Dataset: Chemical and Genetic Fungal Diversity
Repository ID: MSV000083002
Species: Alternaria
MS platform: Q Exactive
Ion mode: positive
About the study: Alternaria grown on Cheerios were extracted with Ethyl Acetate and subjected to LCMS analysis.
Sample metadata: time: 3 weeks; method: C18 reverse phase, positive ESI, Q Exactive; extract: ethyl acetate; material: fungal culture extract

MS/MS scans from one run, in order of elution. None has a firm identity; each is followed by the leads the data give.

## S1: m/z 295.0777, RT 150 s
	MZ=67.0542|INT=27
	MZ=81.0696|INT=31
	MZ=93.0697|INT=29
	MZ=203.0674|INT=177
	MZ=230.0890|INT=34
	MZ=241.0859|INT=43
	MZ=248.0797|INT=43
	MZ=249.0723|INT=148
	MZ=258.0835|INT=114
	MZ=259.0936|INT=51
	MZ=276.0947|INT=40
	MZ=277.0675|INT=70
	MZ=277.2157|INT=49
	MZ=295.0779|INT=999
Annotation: Likely formula C12H16O7 ([M+Na]+, ion C12H16NaO7+). Confidence 0.81.
Peak assignments: 295.0779 C12H16NaO7+ precursor; 277.0675 C12H14NaO6+; 249.0723 C11H14NaO5+; 203.0674 C10H12NaO3+; 93.0697 C7H9+; 81.0696 C6H9+; 67.0542 C5H7+

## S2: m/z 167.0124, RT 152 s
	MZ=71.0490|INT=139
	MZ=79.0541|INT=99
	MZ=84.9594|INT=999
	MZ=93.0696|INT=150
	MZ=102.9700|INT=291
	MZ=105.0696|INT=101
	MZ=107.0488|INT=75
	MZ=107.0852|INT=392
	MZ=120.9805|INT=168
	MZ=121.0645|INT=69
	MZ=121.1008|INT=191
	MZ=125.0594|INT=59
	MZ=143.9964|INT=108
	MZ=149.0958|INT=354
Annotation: Likely inorganic or metal-containing ion. This scan alone may not settle the call. Confidence 0.78.

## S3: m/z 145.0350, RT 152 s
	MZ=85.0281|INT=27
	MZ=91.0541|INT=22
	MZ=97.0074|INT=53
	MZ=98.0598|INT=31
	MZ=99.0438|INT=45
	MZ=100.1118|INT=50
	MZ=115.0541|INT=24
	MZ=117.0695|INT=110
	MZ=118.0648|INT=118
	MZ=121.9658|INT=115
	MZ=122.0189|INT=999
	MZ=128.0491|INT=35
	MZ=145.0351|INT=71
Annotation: Formula: undetermined. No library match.

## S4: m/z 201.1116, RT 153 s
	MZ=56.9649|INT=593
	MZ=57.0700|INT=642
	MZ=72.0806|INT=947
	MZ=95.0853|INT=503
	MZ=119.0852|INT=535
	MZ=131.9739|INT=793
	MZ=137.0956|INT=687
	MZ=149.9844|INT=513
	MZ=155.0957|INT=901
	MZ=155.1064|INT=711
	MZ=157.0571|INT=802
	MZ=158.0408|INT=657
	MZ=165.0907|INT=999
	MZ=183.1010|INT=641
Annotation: Likely formula C10H16O4 ([M+H]+, ion C10H17O4+).

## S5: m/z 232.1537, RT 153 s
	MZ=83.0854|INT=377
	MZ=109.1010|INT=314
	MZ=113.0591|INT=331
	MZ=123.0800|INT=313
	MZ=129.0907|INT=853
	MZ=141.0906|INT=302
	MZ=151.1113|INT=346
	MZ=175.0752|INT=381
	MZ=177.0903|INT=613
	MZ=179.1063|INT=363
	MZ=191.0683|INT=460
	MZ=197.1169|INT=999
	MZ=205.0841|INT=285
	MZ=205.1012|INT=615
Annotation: Best ion formula, uncertain: C11H22NO4+. Confidence 0.83.
Peak assignments: 197.1169 C11H17O3+; 179.1063 C11H15O2+; 151.1113 C10H15O+; 141.0906 C8H13O2+; 129.0907 C7H13O2+; 123.0800 C8H11O+; 113.0591 C6H9O2+; 109.1010 C8H13+; 83.0854 C6H11+

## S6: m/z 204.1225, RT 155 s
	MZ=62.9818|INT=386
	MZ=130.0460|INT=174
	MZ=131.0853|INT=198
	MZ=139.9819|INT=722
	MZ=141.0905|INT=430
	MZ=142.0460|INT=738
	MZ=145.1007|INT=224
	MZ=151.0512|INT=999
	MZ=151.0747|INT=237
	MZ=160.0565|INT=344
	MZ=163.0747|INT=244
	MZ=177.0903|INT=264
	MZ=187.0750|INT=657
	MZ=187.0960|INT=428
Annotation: Likely formula C9H14O4 ([M+NH4]+, ion C9H18NO4+). Much of the strong signal is not assigned to this ion.

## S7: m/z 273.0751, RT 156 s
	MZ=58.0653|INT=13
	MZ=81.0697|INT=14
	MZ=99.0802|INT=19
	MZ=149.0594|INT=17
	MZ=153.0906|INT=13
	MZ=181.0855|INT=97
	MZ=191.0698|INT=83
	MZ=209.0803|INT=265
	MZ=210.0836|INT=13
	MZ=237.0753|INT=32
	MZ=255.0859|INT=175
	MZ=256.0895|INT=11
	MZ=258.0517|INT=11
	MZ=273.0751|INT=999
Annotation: Likely formula C15H12O5 ([M+H]+, ion C15H13O5+).

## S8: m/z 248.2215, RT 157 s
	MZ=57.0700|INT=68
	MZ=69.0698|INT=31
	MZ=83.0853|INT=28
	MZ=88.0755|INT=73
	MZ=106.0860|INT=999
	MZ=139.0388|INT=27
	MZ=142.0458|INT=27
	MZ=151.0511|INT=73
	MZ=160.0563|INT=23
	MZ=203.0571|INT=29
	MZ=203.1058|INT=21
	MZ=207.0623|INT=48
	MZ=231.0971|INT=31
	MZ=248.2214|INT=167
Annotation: Likely formula C13H29NO3 ([M+H]+, ion C13H30NO3+). Class: Organonitrogen compounds. Confidence 0.79.
Peak assignments: 248.2214 C13H30NO3+ precursor; 106.0860 C4H12NO2+; 88.0755 C4H10NO+; 57.0700 C4H9+

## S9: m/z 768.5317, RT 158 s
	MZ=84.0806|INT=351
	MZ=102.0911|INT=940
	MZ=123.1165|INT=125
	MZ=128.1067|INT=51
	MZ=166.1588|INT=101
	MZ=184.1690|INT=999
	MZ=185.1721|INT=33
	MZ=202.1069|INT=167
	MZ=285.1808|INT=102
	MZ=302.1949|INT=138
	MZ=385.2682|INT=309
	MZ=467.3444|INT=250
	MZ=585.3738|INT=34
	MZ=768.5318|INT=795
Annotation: Low-mass fragments fit 166.1588 C11H20N+, 128.1067 C7H14NO+, 123.1165 C9H15+, 102.0911 C5H12NO+, 84.0806 C5H10N+. Commonly read as 84.0806 (lysine or pipecolate immonium), though other structures fit. Formula: undetermined. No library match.

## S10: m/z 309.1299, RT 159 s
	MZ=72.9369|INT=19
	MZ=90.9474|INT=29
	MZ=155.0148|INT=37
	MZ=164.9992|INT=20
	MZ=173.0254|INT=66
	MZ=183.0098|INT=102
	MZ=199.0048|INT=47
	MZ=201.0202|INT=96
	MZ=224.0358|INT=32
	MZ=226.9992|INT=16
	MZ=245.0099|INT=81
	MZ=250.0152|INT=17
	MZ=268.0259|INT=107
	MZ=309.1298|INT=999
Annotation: Best ion formula, uncertain: C14H22NaO6+. Another ion of the same compound would help confirm this.

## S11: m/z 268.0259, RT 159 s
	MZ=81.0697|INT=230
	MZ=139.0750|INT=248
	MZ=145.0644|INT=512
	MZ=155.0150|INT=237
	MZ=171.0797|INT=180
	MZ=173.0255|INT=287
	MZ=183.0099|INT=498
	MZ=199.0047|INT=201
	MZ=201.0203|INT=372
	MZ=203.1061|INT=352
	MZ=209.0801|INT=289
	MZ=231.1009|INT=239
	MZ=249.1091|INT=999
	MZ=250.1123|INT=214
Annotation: Formula: undetermined. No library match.

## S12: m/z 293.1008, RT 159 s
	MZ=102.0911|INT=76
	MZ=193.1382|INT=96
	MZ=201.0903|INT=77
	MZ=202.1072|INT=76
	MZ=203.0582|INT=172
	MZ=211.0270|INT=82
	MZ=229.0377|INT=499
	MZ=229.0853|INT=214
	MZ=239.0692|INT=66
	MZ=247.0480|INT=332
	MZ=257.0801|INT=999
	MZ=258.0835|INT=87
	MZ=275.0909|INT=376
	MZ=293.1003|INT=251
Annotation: [M+H]+ of C15H16O6; a weak lead is Altenuene, COc1cc(O)c2c(c1)C1=CC(O)C(O)CC1(C)OC2=O or something close to it. This scan alone may not settle the call. Confidence 0.56.
Peak assignments: 293.1003 C15H17O6+ precursor; 275.0909 C15H15O5+; 257.0801 C15H13O4+; 239.0692 C15H11O3+; 229.0853 C14H13O3+; 201.0903 C13H13O2+
Possible structures for C15H16O6 [M+H]+ (probability): Altenuene, COc1cc(O)c2c(c1)C1=CC(O)C(O)CC1(C)OC2=O: 44%; none of these: 56%

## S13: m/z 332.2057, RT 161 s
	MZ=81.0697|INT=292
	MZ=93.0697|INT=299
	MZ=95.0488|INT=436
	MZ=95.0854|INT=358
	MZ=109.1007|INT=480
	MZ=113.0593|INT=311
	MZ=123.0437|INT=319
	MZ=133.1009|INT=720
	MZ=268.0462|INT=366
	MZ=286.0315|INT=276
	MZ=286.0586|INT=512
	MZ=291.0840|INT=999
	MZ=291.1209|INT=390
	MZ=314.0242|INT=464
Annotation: Best ion formula, uncertain: C16H30NO6+. This scan alone may not settle the call. Confidence 0.79.
Peak assignments: 123.0437 C7H7O2+; 113.0593 C6H9O2+; 109.1007 C8H13+; 95.0854 C7H11+; 95.0488 C6H7O+; 93.0697 C7H9+; 81.0697 C6H9+

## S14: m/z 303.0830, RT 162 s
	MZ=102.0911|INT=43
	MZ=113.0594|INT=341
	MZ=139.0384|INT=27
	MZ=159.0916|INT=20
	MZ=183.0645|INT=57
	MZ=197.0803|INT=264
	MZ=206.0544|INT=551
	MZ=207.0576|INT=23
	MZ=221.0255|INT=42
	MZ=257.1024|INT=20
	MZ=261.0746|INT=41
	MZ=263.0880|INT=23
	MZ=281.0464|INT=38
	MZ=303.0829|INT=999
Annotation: Likely formula C14H16O6 ([M+Na]+, ion C14H16NaO6+). Confidence 0.88.
Peak assignments: 303.0829 C14H16NaO6+ precursor; 261.0746 C14H13O5+; 206.0544 C9H11NaO4+•; 197.0803 C10H13O4+; 183.0645 C9H11O4+; 139.0384 C7H7O3+; 113.0594 C6H9O2+

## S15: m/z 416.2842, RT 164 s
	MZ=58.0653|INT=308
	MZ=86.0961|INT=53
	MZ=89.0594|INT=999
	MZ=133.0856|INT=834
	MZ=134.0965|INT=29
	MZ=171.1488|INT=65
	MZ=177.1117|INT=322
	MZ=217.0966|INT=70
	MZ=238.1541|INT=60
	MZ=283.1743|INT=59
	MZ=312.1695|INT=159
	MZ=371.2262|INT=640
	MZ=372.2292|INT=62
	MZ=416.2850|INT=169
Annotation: Best ion formula, uncertain: C18H42NO9+. Class: Organooxygen compounds. Confidence 0.84.
Peak assignments: 416.2850 C18H42NO9+ precursor; 371.2262 C16H35O9+; 283.1743 C12H27O7+; 177.1117 C8H17O4+; 89.0594 C4H9O2+
